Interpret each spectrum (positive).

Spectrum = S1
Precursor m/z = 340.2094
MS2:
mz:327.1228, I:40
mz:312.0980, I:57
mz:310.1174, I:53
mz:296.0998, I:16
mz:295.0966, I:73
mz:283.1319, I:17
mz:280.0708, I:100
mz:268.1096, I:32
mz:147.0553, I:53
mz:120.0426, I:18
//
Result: Unknown. Elutes at 3.6 min.

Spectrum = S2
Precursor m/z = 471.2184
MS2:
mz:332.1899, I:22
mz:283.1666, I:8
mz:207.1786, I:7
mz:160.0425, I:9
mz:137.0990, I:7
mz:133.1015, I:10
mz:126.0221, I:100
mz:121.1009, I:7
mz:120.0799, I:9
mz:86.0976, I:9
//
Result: Low-mass fragments fit 133.1015 C10H13+, 121.1009 C9H13+. Elutes at 3.7 min.

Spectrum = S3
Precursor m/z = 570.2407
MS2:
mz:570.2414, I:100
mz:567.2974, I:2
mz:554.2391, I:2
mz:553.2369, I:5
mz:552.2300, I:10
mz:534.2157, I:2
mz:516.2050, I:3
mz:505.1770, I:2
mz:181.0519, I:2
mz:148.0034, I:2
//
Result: Mass differences fit H2O to 552.2300. Elutes at 3.7 min.

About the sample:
Sample origin: Acinonyx jubatus
Mass spectrometer: maXis
Preparation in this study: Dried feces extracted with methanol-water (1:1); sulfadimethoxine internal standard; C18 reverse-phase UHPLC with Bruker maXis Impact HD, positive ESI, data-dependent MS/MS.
Sample: health: healthy; method: C18 positive ESI maXis; treatment: original diet (Special Beef); material: feces
Data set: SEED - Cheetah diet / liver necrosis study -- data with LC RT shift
